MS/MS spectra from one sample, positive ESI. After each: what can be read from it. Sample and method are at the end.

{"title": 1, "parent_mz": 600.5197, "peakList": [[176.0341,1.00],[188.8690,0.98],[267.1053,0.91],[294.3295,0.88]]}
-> Best ion formula, uncertain: C35H70NO6+. This scan alone may not settle the call. Retention 6.9 min. Energy setting: 23.

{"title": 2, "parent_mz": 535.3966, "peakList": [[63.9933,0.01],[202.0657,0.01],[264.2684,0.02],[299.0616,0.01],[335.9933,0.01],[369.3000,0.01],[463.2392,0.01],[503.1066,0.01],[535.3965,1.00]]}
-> Best ion formula, uncertain: C30H56NaO6+. Another ion of the same compound would help confirm this. Retention 6.9 min. Energy setting: 23.

{"title": 3, "parent_mz": 780.5536, "peakList": [[184.0731,1.00,"C5H15NO4P+"],[780.5527,0.20,"C44H79NO8P+ (precursor)"]]}
-> Ion C44H79NO8P+, likely [M+H]+ of C44H78NO8P; structure open. Class: Glycerophospholipids. This scan alone may not settle the call. Confidence 0.84. Retention 6.9 min. Energy setting: 23.

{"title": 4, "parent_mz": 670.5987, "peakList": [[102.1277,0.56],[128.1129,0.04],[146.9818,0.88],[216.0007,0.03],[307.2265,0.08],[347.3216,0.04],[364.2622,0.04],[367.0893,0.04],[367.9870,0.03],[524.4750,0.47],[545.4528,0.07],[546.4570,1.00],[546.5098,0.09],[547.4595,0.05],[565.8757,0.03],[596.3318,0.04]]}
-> Best ion formula, uncertain: C40H80NO6+. This scan alone may not settle the call. Retention 6.9 min. Energy setting: 23.

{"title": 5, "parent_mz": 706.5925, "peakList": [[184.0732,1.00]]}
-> Probably SM 34:0;O2, C39H81N2O6P, as [M+H]+. What was isolated is the M+1 isotope of that ion. Confidence 0.74. The spectrum may be mixed. Retention 6.9 min. Energy setting: 23.

{"title": 6, "parent_mz": 727.5726, "peakList": [[86.0964,0.09,"C5H12N+"],[146.9817,0.09,"C2H5NaO4P+"],[523.4717,0.03],[544.5054,0.19,"C34H67NNaO2+"],[545.4536,0.10],[668.4976,1.00,"C36H72NNaO6P+ (C3H9N lost)"],[669.4441,0.20],[669.5040,0.03],[727.5714,0.80,"C39H81N2NaO6P+ (precursor)"]]}
-> Ion C39H81N2NaO6P+, likely [M+Na]+ of C39H81N2O6P; structure open. Confidence 0.83. Retention 6.9 min. Energy setting: 23.

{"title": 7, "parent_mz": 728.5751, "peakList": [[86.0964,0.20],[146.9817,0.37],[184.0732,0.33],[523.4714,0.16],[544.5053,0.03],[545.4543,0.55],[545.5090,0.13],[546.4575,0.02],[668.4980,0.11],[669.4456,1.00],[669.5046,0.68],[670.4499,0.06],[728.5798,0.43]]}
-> Best ion formula, uncertain: C39H81N2NaO6P+. What was isolated is the M+1 isotope of that ion. Confidence 0.86. The spectrum may be mixed. Retention 7.0 min. Energy setting: 23.

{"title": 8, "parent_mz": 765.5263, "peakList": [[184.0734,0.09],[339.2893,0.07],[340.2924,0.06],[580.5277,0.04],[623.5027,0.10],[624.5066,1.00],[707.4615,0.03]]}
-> Ion formula C43H75NO8P+; adduct and structure open. What was isolated is the M+1 isotope of that ion. Retention 7.0 min. Energy setting: 23.

{"title": 9, "parent_mz": 756.5537, "peakList": [[184.0731,1.00,"C5H15NO4P+"],[697.4679,0.02],[756.5516,0.25,"C42H79NO8P+ (precursor)"]]}
-> Ion C42H79NO8P+, likely [M+H]+ of C42H78NO8P; structure open. Class: Glycerophospholipids. Confidence 0.91. Retention 7.0 min. Energy setting: 23.

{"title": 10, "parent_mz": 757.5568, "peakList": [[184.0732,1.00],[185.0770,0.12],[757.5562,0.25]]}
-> Probably PC 34:3, C42H78NO8P, as [M+H]+. What was isolated is the M+1 isotope of that ion. Confidence 0.76. Retention 7.0 min. Energy setting: 23.

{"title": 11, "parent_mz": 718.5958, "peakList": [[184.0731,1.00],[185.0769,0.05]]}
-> Lipid SM 35:1;O2 (C40H81N2O6P, [M+H]+); chains and positions are not fixed. What was isolated is the M+1 isotope of that ion. Confidence 0.92. The spectrum may be mixed. Retention 7.0 min. Energy setting: 23.

{"title": 12, "parent_mz": 744.5532, "peakList": [[184.0732,1.00,"C5H15NO4P+"],[744.5535,0.21,"C41H79NO8P+ (precursor)"]]}
-> Ion C41H79NO8P+, likely [M+H]+ of C41H78NO8P; structure open. Class: Glycerophospholipids. This scan alone may not settle the call. Confidence 0.78. Retention 7.0 min. Energy setting: 23.

{"title": 13, "parent_mz": 794.5701, "peakList": [[184.0732,1.00,"C5H15NO4P+"],[794.5673,0.18,"C45H81NO8P+ (precursor)"]]}
-> Ion C45H81NO8P+, likely [M+H]+ of C45H80NO8P; structure open. Class: Glycerophospholipids. This scan alone may not settle the call. Confidence 0.93. Retention 7.0 min. Energy setting: 23.

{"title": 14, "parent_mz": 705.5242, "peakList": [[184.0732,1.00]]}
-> Probably PC 30:1, C38H74NO8P, as [M+H]+. What was isolated is the M+1 isotope of that ion. Confidence 0.77. Retention 7.0 min. Energy setting: 23.

{"title": 15, "parent_mz": 706.5381, "peakList": [[184.0732,1.00,"C5H15NO4P+"],[185.0769,0.04],[706.5363,0.15,"C38H77NO8P+ (precursor)"]]}
-> Lipid PC 30:0 (C38H76NO8P, [M+H]+); chains and positions are not fixed. Confidence 0.94. Retention 7.0 min. Energy setting: 23.

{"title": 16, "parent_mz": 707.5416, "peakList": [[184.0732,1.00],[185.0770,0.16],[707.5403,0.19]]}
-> Probably PC 30:0, C38H76NO8P, as [M+H]+. What was isolated is the M+1 isotope of that ion. Confidence 0.90. Retention 7.0 min. Energy setting: 23.

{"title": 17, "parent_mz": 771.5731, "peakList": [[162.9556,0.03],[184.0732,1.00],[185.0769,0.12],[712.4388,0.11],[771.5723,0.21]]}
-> Best ion formula, uncertain: C43H81NO8P+. Retention 7.0 min. Energy setting: 23.

{"title": 18, "parent_mz": 889.5791, "peakList": [[271.2420,0.03],[283.0191,0.03],[341.3050,0.32,"C21H41O3+"],[629.5496,1.00,"C41H73O4+"],[630.5519,0.03],[889.5684,0.04]]}
-> A weak lead: PI 38:3, C47H85O13P, [M+H]+. Confidence 0.64. Retention 7.0 min. Energy setting: 23.

{"title": 19, "parent_mz": 806.5692, "peakList": [[184.0732,1.00,"C5H15NO4P+"],[806.5690,0.19,"C46H81NO8P+ (precursor)"]]}
-> Ion C46H81NO8P+, likely [M+H]+ of C46H80NO8P; structure open. Class: Glycerophospholipids. This scan alone may not settle the call. Confidence 0.84. Retention 7.0 min. Energy setting: 23.

{"title": 20, "parent_mz": 882.6067, "peakList": [[158.1179,0.12,"C8H16NO2+"],[184.0733,0.42,"C5H15NO4P+"],[202.0657,0.20,"C15H8N+"],[385.2746,0.18,"C25H37O3+"],[388.2068,0.12,"C29H26N+"],[555.2109,0.13],[605.5489,1.00,"C39H73O4+"],[795.4906,0.44]]}
-> Best ion formula, uncertain: C45H89NO13P+. Class: Glycerophospholipids. This scan alone may not settle the call. Confidence 0.82. Retention 7.1 min. Energy setting: 23.

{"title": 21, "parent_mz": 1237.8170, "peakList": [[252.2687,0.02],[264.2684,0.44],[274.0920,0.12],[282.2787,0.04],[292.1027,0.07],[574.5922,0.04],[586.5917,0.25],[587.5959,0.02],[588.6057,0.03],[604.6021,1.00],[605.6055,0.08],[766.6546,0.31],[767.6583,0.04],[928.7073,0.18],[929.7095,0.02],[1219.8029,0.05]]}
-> Ion C63H117N2O21+, likely [M+H]+ of C63H116N2O21; structure open. Some main peaks are unassigned, so the spectrum may be mixed. Retention 7.1 min. Energy setting: 23.

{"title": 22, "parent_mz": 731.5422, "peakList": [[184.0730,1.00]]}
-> Probably PC 32:2, C40H76NO8P, as [M+H]+. What was isolated is the M+1 isotope of that ion. Confidence 0.81. Retention 7.1 min. Energy setting: 23.

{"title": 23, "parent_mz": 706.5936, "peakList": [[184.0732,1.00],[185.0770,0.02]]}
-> Lipid SM 34:0;O2 (C39H81N2O6P, [M+H]+); chains and positions are not fixed. What was isolated is the M+1 isotope of that ion. Confidence 0.91. The spectrum may be mixed. Retention 7.1 min. Energy setting: 23.

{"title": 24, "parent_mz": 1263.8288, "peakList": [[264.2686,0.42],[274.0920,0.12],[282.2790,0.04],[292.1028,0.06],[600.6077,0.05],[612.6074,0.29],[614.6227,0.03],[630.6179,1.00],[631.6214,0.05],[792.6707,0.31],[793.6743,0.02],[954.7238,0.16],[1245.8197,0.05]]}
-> Ion formula C65H119N2O21+; adduct and structure open. Some main peaks are unassigned, so the spectrum may be mixed. Retention 7.1 min. Energy setting: 23.

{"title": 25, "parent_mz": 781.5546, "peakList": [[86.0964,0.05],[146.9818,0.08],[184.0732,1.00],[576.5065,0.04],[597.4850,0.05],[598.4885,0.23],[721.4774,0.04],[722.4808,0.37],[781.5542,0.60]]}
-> Lipid PC 36:5 (C44H78NO8P, [M+H]+); chains and positions are not fixed. What was isolated is the M+1 isotope of that ion. Confidence 0.90. Retention 7.1 min. Energy setting: 23.

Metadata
Source: Homo sapiens
Instrument: Thermo Orbitrap Exploris 240
Strain: HFF-hTERT fibroblasts
Treatment: mock infection
Material: cultured fibroblast cells
Time: 72 hours post infection
This injection: infection status: Uninfected
Dataset: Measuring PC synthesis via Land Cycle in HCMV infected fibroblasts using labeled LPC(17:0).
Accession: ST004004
